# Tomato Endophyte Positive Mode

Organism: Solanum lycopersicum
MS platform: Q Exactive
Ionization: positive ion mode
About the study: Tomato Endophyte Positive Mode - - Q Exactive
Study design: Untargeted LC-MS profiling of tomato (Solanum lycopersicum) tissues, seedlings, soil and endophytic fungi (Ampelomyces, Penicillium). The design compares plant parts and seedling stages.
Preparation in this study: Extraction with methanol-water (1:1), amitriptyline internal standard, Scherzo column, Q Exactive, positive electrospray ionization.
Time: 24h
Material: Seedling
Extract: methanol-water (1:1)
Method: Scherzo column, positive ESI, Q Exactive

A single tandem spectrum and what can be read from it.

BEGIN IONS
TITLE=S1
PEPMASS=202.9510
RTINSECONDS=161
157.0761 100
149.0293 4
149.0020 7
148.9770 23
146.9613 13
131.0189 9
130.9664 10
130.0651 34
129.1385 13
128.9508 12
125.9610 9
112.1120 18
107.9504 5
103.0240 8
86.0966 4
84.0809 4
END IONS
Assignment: Reads as iron adduct ion (FeC4H5NO5+). This scan alone may not settle the call. Confidence 0.89.
